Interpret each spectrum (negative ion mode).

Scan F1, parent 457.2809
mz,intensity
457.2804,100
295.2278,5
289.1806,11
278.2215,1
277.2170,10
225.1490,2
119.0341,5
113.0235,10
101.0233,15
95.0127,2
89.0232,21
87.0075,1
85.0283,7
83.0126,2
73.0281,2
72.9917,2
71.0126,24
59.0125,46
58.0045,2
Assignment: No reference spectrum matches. Tentative formulas, best first: C25H37N4O4- 0.26. Losses from the precursor: C6H10O5 to 295.2278. CE 27.5.

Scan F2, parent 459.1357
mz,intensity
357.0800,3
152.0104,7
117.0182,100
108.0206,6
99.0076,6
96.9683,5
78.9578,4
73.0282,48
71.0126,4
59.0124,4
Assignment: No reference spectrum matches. Tentative formulas, best first: C17H23N4O11- 0.13. Fragments with one fitting formula: 108.0206 C4H2N3O-. CE 27.5.

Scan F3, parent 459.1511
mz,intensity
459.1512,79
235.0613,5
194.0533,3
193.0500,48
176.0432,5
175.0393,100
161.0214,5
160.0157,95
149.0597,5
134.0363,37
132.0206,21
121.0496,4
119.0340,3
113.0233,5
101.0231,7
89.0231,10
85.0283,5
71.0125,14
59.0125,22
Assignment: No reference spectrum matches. Tentative formulas, best first: C21H23N4O8- 0.16. CE 27.5.

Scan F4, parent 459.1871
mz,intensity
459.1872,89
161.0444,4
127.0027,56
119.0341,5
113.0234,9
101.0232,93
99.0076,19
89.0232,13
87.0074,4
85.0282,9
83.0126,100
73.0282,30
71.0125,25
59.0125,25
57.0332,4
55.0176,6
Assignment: Likely formula C21H32O11 ([M-H]-, ion C21H31O11-). CE 27.5.

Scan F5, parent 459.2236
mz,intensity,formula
459.2228,3,C22H35O10- (precursor)
253.0927,17,C9H17O8-
224.1369,8,
223.1335,100,C13H19O3-
205.1228,10,C13H17O2-
195.1385,11,C12H19O2-
179.1434,4,
167.1069,4,
113.0233,3,
101.0232,6,
89.0231,6,
71.0125,7,
59.0125,26,
Assignment: Likely formula C22H36O10 ([M-H]-, ion C22H35O10-). Estimated probability 0.86. CE 27.5.

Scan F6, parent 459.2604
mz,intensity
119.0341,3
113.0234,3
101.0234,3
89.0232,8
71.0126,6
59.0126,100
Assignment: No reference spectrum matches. Tentative formulas, best first: C24H35N4O5- 0.25. CE 27.5.

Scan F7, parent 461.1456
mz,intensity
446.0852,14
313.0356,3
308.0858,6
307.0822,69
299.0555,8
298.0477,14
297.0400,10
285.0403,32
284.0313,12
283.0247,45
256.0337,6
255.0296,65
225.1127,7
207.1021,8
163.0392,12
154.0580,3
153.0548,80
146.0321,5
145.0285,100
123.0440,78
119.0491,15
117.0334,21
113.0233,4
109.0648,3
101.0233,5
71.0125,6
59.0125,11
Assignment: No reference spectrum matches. Tentative formulas, best first: C24H21N4O6- 0.23. CE 27.5.

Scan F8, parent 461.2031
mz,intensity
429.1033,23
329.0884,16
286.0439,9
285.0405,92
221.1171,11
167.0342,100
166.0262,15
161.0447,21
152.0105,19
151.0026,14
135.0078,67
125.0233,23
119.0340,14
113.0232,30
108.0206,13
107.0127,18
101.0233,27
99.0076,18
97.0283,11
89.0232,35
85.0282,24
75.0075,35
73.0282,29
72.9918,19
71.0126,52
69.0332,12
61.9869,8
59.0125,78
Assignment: The ion is C21H33O11-. CE 27.5.

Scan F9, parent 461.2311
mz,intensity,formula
461.2311,30,C22H38O8P- (precursor)
294.2158,12,
293.2122,100,C18H29O3-
285.0405,4,
185.0215,5,C4H10O6P-
167.0107,18,C4H8O5P-
113.0961,19,
110.9842,14,
78.9578,21,
57.0332,4,
Assignment: Likely formula C22H39O8P ([M-H]-, ion C22H38O8P-). Class: Glycerophospholipids. Estimated probability 0.86. CE 27.5.
Chance of each structure for C22H39O8P [M-H]-: CCC=CCC1OC1CC=CCCCCCCCC(=O)OCC(O)COP(=O)(O)OC (in silico) (0.15); CCCCCC(=O)C=CC=CCCCCCCCC(=O)OCC(O)COP(=O)(O)OC (in silico) (0.07); not listed (0.78)

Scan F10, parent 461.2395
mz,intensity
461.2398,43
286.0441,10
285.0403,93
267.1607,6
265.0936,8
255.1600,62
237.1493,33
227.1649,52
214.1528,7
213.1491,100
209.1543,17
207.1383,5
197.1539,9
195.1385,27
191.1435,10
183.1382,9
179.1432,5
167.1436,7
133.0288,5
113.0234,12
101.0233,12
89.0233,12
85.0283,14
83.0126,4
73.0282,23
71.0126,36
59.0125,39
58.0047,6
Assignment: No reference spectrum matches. Tentative formulas, best first: C23H33N4O6- 0.18. CE 27.5.

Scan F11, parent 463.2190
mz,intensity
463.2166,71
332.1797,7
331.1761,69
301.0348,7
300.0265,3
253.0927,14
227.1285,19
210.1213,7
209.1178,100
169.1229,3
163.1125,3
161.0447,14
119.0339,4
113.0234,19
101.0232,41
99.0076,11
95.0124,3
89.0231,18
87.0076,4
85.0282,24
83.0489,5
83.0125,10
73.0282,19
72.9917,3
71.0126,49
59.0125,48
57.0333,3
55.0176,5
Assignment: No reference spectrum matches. Tentative formulas, best first: C22H31N4O7- 0.17. CE 27.5.

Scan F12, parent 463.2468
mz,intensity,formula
463.2469,23,C22H40O8P- (precursor)
296.2315,12,
295.2278,100,C18H31O3-
277.2173,14,C18H29O2-
195.1384,17,C12H19O2-
185.0213,7,C4H10O6P-
167.0107,5,C4H8O5P-
110.9842,8,
78.9578,11,
Assignment: Likely formula C22H41O8P ([M-H]-, ion C22H40O8P-). Class: Glycerophospholipids. Estimated probability 0.84. CE 27.5.
Chance of each structure for C22H41O8P [M-H]-: CCCCCC1OC1CC=CCCCCCCCC(=O)OCC(O)COP(=O)(O)OC (in silico) (0.17); CCCCCC(O)C=CC=CCCCCCCCC(=O)OC(CO)COP(=O)(O)OC (in silico) (0.03); not listed (0.80)

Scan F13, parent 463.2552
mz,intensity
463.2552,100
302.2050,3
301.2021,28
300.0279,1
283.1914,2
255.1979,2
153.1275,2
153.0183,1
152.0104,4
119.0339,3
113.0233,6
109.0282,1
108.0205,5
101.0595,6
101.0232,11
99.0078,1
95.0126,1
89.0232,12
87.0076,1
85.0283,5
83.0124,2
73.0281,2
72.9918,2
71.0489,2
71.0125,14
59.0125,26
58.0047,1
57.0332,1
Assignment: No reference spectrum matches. Tentative formulas, best first: C23H35N4O6- 0.18. Losses from the precursor: C6H10O5 to 301.2021. Fragments with one fitting formula: 108.0205 C4H2N3O-. CE 27.5.

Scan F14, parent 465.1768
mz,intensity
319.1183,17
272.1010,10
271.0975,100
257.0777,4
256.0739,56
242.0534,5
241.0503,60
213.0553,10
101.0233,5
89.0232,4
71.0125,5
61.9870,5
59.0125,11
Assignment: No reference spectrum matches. Tentative formulas, best first: C24H25N4O6- 0.13. CE 27.5.

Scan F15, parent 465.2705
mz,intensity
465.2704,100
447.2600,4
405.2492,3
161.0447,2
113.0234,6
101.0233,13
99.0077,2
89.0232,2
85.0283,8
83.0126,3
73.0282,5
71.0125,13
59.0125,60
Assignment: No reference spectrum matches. Tentative formulas, best first: C23H37N4O6- 0.11. CE 27.5.

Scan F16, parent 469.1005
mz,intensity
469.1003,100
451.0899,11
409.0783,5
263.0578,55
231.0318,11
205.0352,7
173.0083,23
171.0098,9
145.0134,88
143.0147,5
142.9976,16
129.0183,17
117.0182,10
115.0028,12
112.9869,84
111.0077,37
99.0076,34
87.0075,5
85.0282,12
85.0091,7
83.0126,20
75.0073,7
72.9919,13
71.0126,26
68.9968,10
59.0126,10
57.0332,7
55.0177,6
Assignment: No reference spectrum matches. Formula: undetermined. Losses from the precursor: H2O to 451.0899. CE 27.5.

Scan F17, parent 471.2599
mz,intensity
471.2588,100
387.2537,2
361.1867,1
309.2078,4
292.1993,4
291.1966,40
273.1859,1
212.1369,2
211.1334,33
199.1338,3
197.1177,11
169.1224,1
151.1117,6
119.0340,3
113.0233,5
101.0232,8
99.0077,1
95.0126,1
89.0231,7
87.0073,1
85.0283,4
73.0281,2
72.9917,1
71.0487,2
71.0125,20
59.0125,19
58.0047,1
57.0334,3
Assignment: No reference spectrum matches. Formula: undetermined. Losses from the precursor: C6H10O5 to 309.2078, C6H12O6 to 291.1966. CE 27.5.

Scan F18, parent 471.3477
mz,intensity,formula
471.3479,100,C30H47O4- (precursor)
423.3277,1,C29H43O2- (loss of CH4O2)
393.3163,1,C28H41O- (loss of C2H6O3)
Assignment: The ion is C30H47O4-. Class: Prenol lipids. Estimated probability 1.00. CE 27.5.

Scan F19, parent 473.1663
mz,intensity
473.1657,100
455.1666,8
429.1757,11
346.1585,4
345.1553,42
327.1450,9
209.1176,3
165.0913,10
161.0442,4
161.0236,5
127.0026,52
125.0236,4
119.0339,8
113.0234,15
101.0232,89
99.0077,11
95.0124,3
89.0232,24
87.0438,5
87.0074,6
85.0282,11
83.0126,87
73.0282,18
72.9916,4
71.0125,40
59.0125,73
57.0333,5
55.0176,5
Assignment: The ion is C21H29O12-. CE 27.5.

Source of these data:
Study organism: Catalpa ovata
Mass spectrometer: Q Exactive
Project: Reference metabolome of Catalpa ovata, several tissues, redundant spectra removed
